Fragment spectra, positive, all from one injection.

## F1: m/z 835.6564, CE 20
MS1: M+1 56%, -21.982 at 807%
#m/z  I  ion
82.071  360
146.978  201
184.070  1000
247.238  331
343.220  374
366.136  295
369.349  295
387.287  266
438.815  309
478.365  324  C25H53NO5P+
542.475  266
623.490  259
633.562  252
651.514  187
651.546  209
652.526  388
652.590  518
653.545  547
653.599  259
654.607  446
670.599  166
776.590  446  C44H84NNaO6P+ (C3H9N lost)
777.582  273  C43H83N2NaO6P+ (C4H10 lost)
781.545  266
782.549  252
789.992  417
797.303  201
835.653  784  C47H93N2NaO6P+ (precursor)
Annotation: Ion formula probably C47H93N2NaO6P+. A better scan would help confirm this. Estimated probability 0.74. Retention 836 s.

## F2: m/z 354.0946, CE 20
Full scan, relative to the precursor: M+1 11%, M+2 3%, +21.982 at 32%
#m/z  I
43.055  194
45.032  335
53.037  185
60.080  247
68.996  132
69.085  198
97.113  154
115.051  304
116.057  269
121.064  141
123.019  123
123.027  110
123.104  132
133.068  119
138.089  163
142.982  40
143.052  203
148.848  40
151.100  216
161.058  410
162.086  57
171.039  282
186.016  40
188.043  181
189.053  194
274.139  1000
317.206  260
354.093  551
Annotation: Neutral losses: SO3 to 274.139. Low-mass fragments fit 60.080 C3H10N+, 45.032 C2H5O+, 43.055 C3H7+. Ranked ion formulas (unconfirmed): C11H20N3O8S+, score 0.27. Retention 832 s.

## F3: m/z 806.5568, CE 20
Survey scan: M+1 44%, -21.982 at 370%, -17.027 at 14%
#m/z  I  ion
86.098  129  C5H12N+
146.981  606
163.014  218  C5H8O4P+
166.059  83
184.070  1000
206.053  167
222.020  80
263.232  83
267.266  92  C18H35O+
350.168  129
547.397  124
575.501  92  C37H67O4+
577.500  83
583.442  112
594.527  95
599.497  95
603.527  78
618.599  86  C44H76N+ (C2H5O8P lost)
619.553  78
622.485  155
624.487  207
626.576  121
629.544  101
630.985  78
731.322  112
736.069  92
800.987  83
806.555  632
Annotation: A weak lead: PC 38:6, C46H80NO8P, [M+H]+. A better scan would help confirm this. Estimated probability 0.65. Retention 833 s.

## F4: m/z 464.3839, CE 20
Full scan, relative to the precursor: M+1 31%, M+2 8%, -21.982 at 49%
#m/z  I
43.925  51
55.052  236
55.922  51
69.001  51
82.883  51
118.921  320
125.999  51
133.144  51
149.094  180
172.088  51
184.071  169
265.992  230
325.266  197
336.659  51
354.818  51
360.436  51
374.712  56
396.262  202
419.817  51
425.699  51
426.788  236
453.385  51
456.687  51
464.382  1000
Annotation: Low-mass fragments fit 133.144 C5H17N4+, 55.052 C4H7+. Retention 834 s.

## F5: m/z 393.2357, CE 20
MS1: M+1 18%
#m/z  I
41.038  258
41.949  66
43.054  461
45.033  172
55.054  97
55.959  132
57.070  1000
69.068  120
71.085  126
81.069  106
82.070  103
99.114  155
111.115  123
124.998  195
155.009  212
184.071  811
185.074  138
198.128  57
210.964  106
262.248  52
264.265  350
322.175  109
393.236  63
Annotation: Low-mass fragments fit 111.115 C8H15+, 71.085 C5H11+, 69.068 C5H9+, 57.070 C4H9+, 55.054 C4H7+, 45.033 C2H5O+, 43.054 C3H7+, 41.038 C3H5+. Ranked ion formulas (unconfirmed): C21H33N2O5+, score 0.20. Retention 834 s.

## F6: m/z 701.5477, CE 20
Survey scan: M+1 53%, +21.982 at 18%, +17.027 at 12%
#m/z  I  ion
60.080  58  C3H10N+
62.983  49
124.997  42  C4HN2O3+
166.058  37
184.071  1000  C5H15NO4P+
259.175  39
306.959  54
335.216  44
505.222  69
513.298  38
560.133  44
701.551  255  C39H78N2O6P+ (precursor)
Annotation: A weak lead: SM 34:2;O2, C39H77N2O6P, [M+H]+. Estimated probability 0.58. Retention 834 s.

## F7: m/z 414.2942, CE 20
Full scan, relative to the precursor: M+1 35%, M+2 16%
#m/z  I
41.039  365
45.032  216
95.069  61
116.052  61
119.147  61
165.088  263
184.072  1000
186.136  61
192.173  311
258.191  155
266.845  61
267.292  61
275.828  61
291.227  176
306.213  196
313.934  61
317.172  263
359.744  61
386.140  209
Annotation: Low-mass fragments fit 45.032 C2H5O+, 41.039 C3H5+. Retention 836 s.

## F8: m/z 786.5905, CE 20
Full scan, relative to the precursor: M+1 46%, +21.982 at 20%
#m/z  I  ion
184.071  1000  C5H15NO4P+
185.075  39
784.574  104
786.588  124  C44H85NO8P+ (precursor)
Annotation: The ion is C44H85NO8P+. A better scan would help confirm this. Estimated probability 0.90. Retention 833 s.

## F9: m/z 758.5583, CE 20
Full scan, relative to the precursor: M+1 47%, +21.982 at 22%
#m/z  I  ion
124.998  59  C2H6O4P+
184.071  1000  C5H15NO4P+
185.073  50
758.559  254  C42H81NO8P+ (precursor)
Annotation: A weak lead: PC 34:2, C42H80NO8P, [M+H]+. A better scan would help confirm this. Estimated probability 0.50. Retention 836 s.

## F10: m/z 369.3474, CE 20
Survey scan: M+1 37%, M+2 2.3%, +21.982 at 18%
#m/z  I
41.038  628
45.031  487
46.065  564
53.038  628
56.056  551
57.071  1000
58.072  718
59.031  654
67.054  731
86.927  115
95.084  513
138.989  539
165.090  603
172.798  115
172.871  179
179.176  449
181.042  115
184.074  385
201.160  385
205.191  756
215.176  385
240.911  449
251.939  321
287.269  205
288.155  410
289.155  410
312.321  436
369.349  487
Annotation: Low-mass fragments fit 57.071 C4H9+, 46.065 C2H8N+, 45.031 C2H5O+, 41.038 C3H5+. Ranked ion formulas (unconfirmed): C22H45N2O2+, score 0.21. Retention 835 s.

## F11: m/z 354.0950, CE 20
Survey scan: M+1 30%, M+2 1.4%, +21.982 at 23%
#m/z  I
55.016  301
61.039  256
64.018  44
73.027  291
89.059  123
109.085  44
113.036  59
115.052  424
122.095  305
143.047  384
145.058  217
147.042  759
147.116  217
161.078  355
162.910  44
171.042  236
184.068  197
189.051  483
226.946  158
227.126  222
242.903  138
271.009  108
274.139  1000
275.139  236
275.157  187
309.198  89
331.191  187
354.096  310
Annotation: The ion is C16H20NO6S+. A better scan would help confirm this. Much of the strong signal is not assigned to this ion. Retention 834 s.

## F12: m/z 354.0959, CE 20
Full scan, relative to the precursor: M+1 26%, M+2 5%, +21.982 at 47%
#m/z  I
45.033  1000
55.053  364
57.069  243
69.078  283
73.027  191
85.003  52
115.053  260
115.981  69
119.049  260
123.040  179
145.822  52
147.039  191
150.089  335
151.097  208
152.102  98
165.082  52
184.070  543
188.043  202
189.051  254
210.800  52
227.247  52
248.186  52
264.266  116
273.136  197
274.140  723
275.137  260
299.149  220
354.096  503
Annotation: Neutral losses: SO3 to 274.140. Low-mass fragments fit 73.027 C3H5O2+, 57.069 C4H9+, 55.053 C4H7+, 45.033 C2H5O+. Retention 833 s.

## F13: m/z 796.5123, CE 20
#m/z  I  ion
113.094  89  C7H13O+
118.969  71
124.999  182
146.982  234  C4H4O4P+
184.072  1000
196.166  99
221.946  50
248.241  51
328.149  53
465.238  104  C20H43KO7P+
471.337  53
597.576  65
626.512  71
627.575  94
629.537  73
659.466  57
737.430  73
759.657  65
775.884  57
776.583  57
777.015  76
778.328  73
778.591  60
780.536  103
781.552  211
782.544  53
783.554  101
796.508  207
Annotation: A weak lead: PC 34:2, C42H80NO8P, [M+K]+. Another ion of the same compound would help confirm this. Estimated probability 0.54. The spectrum may be mixed. Retention 835 s.

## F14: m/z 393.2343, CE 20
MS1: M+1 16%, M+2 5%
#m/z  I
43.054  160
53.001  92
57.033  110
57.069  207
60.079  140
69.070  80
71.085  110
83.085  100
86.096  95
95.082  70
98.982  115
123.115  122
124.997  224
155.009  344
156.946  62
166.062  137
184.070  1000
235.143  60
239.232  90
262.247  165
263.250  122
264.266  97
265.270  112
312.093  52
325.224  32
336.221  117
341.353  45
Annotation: Low-mass fragments fit 86.096 C5H12N+, 83.085 C6H11+, 71.085 C5H11+, 69.070 C5H9+, 60.079 C3H10N+, 57.069 C4H9+, 57.033 C3H5O+, 43.054 C3H7+. Retention 834 s.

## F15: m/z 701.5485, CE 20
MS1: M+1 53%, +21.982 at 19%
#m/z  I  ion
44.039  49
60.079  32
67.055  48  C5H7+
86.095  49  C5H12N+
124.997  52  C4HN2O3+
184.071  1000  C5H15NO4P+
185.074  36
302.919  43
317.204  40
335.213  67
569.128  33
701.553  136  C39H78N2O6P+ (precursor)
Annotation: Likely the lipid SM 34:2;O2 (C39H77N2O6P, [M+H]+). A better scan would help confirm this. Estimated probability 0.70. Retention 835 s.

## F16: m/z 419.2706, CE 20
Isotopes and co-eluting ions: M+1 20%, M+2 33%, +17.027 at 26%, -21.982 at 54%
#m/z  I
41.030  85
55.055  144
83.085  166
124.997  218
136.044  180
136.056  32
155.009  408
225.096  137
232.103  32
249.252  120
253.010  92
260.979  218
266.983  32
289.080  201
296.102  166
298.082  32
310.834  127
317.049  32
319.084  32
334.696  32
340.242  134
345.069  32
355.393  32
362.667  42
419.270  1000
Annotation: Low-mass fragments fit 83.085 C6H11+, 55.055 C4H7+. Retention 834 s.

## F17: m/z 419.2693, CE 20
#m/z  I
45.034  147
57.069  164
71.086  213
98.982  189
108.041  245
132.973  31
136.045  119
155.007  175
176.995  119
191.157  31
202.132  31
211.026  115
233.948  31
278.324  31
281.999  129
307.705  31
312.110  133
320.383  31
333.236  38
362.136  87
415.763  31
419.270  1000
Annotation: Low-mass fragments fit 71.086 C5H11+, 57.069 C4H9+, 45.034 C2H5O+. The spectrum may be mixed. Retention 835 s.

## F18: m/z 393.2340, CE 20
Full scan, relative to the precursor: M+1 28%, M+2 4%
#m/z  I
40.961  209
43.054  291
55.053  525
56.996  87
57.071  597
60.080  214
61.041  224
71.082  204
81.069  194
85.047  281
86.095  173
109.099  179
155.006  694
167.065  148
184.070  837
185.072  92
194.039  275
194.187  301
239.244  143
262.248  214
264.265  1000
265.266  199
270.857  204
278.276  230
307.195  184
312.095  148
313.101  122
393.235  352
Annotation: Low-mass fragments fit 86.095 C5H12N+, 60.080 C3H10N+, 57.071 C4H9+, 56.996 C2HO2+, 55.053 C4H7+, 43.054 C3H7+. Retention 835 s.

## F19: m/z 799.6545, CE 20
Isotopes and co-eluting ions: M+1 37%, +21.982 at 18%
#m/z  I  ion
124.999  86
164.953  57
175.149  59  C13H19+
184.071  1000  C5H15NO4P+
185.075  131
187.076  54  C12H11O2+
187.105  46  C8H15N2O3+
195.001  35
283.259  51  C18H35O2+
287.273  40
317.162  59
319.219  59
369.349  35
386.175  36
559.104  37
577.512  37
605.534  52
615.515  32
638.576  40
780.546  42
781.550  43
797.512  31
799.659  240  C46H92N2O6P+ (precursor)
Annotation: A weak lead: SM 41:2;O2, C46H91N2O6P, [M+H]+. A better scan would help confirm this. Estimated probability 0.69. Retention 835 s.

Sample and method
Species: Homo sapiens
Instrument: Bruker TIMS tof MS
Study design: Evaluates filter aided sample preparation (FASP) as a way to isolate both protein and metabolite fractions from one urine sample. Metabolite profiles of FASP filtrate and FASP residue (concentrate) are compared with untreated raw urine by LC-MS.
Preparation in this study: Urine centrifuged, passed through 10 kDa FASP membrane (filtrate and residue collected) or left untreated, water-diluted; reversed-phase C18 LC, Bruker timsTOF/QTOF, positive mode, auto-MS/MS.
Extract: FASP filtrate
Material: urine
Sample metadata: factor: Metabolite peak Area; sample source: Urine
Title: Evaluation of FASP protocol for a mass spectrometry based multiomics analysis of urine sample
